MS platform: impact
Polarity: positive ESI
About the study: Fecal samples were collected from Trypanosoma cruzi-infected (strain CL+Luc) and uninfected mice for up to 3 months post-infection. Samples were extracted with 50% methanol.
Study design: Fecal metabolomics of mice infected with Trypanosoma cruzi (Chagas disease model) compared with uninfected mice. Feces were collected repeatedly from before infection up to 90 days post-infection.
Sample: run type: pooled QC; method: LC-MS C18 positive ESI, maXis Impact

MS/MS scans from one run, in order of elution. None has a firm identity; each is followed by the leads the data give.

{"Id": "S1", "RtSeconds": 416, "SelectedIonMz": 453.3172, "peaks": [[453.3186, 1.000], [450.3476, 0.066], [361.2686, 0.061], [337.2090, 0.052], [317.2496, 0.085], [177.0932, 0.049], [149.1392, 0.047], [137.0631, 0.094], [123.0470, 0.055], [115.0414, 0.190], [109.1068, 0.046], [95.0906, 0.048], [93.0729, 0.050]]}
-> Ion formula probably C24H46NaO6+. A better scan would help confirm this.

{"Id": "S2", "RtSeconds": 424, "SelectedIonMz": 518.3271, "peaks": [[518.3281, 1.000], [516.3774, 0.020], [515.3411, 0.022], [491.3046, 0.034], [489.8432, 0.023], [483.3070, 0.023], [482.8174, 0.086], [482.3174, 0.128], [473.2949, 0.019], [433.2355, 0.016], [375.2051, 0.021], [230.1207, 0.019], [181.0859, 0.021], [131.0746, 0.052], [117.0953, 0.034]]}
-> Ion formula probably C26H49NO7P+. A better scan would help confirm this.

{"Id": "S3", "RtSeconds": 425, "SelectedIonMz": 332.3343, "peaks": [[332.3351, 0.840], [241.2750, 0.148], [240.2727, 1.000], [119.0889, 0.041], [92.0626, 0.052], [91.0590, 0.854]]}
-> The ion is C23H42N+. A better scan would help confirm this. Some main peaks are unassigned, so the spectrum may be mixed.

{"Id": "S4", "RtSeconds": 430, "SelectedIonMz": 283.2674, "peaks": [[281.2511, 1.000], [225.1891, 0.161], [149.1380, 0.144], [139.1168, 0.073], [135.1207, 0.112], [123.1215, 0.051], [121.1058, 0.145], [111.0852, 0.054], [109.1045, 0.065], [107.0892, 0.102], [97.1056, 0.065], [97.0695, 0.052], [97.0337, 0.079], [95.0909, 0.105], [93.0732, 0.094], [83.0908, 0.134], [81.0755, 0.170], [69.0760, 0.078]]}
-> Ion formula probably C18H35O2+. Some main peaks are unassigned, so the spectrum may be mixed.

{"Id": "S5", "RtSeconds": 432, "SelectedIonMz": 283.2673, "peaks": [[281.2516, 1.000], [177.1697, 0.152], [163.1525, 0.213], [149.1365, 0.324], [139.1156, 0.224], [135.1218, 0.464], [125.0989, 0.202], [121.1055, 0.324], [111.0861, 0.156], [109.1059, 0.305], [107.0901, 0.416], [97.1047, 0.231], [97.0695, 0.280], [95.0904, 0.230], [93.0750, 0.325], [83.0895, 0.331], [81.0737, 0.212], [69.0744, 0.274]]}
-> Ion formula probably C18H35O2+. Some main peaks are unassigned, so the spectrum may be mixed.

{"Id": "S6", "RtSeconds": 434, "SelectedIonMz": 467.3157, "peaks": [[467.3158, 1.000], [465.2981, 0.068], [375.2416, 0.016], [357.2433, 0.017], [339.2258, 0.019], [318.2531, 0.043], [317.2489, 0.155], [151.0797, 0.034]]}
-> Ion formula probably C28H44NaO4+. A better scan would help confirm this.

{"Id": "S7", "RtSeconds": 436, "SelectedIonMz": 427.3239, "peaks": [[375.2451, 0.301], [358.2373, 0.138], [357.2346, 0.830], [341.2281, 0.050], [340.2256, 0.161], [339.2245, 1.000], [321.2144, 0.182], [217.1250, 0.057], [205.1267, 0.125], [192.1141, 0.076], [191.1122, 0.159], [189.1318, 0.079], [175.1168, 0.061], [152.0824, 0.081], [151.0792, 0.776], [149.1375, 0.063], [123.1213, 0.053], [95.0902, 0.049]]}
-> Ion formula probably C28H43O3+. Some main peaks are unassigned, so the spectrum may be mixed.

{"Id": "S8", "RtSeconds": 437, "SelectedIonMz": 455.3365, "peaks": [[455.3371, 1.000, "precursor"], [453.2948, 0.030], [115.0408, 0.121, "C5H7O3+"], [95.0913, 0.043]]}
-> Likely formula C24H48O6 ([M+Na]+, ion C24H48NaO6+). A better scan would help confirm this. (p = 0.82)

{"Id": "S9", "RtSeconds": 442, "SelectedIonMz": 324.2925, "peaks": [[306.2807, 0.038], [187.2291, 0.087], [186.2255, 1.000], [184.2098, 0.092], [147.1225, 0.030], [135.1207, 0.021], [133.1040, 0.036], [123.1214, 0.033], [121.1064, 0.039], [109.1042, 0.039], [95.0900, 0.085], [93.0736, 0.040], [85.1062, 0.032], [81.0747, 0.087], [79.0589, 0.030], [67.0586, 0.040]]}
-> The ion is C20H38NO2+. Some main peaks are unassigned, so the spectrum may be mixed.

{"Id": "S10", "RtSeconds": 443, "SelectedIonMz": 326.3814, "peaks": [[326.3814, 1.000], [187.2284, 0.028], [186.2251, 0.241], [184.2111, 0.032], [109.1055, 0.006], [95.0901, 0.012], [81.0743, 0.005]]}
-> Ion formula probably C22H48N+. A better scan would help confirm this.

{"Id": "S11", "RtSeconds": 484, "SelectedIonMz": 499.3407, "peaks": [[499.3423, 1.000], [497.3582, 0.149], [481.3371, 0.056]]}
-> Ion formula probably C29H48NaO5+.

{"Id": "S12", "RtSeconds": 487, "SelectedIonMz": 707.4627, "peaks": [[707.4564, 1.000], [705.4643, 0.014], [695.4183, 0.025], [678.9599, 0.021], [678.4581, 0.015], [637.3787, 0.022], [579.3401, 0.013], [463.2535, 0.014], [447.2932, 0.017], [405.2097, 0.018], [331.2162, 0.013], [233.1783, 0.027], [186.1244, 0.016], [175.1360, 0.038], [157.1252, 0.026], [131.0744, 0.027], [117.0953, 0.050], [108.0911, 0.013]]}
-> Ion formula probably C34H68NaO13+. A better scan would help confirm this.

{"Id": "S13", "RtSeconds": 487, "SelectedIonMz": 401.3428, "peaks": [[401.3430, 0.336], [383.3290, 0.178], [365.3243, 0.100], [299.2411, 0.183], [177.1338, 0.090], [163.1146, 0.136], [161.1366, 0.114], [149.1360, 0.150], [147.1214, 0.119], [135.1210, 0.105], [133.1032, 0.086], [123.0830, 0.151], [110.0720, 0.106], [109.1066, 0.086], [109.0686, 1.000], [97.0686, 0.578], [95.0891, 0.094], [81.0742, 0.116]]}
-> Likely formula C27H44O2 ([M+H]+, ion C27H45O2+). Some main peaks are unassigned, so the spectrum may be mixed.

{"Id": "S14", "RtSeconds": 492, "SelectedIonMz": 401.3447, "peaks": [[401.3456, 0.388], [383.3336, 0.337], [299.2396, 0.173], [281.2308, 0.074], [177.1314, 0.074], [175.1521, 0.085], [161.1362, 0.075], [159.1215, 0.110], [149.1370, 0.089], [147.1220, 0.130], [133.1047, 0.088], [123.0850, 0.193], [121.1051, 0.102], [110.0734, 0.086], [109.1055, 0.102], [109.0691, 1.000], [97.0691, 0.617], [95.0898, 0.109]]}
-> Likely formula C27H44O2 ([M+H]+, ion C27H45O2+). Some main peaks are unassigned, so the spectrum may be mixed.

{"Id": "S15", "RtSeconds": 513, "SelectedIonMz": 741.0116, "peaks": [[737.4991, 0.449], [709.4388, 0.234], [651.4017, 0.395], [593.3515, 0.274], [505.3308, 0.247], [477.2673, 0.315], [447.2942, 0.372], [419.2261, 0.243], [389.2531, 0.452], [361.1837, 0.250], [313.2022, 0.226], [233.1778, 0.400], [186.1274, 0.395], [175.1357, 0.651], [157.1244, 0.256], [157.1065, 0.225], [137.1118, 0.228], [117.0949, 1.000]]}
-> No annotation.

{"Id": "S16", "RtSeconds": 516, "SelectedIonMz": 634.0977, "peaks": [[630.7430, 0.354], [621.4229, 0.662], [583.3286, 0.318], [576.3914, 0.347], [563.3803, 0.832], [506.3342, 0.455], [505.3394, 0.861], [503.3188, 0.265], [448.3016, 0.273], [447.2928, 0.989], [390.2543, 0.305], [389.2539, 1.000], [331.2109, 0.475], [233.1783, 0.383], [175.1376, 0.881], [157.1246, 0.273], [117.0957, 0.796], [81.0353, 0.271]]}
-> Unknown.

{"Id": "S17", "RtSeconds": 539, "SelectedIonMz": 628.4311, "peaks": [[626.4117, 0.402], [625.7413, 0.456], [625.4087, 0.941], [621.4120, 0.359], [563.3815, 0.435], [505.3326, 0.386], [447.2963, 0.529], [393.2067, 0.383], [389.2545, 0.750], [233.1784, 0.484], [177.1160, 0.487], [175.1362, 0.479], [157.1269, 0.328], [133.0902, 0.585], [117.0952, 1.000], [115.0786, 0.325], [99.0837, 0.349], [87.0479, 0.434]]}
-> Reads as siloxane background ion. A better scan would help confirm this. (p = 0.93)

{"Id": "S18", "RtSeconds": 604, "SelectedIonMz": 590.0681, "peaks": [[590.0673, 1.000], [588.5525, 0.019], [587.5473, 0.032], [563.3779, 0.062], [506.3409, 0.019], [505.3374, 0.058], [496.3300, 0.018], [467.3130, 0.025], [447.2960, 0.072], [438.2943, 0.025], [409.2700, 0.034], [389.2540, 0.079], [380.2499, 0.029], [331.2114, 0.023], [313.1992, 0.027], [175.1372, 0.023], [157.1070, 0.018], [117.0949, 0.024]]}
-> Reads as inorganic or metal-containing ion. A better scan would help confirm this. (p = 0.78)

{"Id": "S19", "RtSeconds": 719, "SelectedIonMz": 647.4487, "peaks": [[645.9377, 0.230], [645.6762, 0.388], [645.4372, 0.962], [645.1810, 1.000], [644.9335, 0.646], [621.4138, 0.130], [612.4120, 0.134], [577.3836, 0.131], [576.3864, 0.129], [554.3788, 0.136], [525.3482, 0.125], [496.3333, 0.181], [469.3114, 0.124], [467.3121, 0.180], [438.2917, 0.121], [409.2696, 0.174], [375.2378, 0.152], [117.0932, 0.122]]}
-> Mass differences fit H2O + NH3 to 612.4120.

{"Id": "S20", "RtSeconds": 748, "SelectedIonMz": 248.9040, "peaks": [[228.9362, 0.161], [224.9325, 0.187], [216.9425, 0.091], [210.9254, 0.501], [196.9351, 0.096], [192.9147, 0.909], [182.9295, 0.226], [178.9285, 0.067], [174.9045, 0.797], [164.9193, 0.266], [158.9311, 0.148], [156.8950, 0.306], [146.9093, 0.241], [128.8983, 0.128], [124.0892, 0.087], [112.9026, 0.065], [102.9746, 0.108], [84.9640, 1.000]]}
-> Reads as inorganic or metal-containing ion. (p = 0.80)

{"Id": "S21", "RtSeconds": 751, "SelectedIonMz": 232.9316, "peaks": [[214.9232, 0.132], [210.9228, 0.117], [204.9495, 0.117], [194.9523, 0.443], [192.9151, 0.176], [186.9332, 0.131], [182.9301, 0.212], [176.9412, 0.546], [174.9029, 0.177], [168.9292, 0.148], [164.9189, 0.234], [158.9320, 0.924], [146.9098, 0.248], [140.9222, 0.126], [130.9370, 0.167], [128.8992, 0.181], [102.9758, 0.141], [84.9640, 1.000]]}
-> Reads as inorganic or metal-containing ion. (p = 0.80)
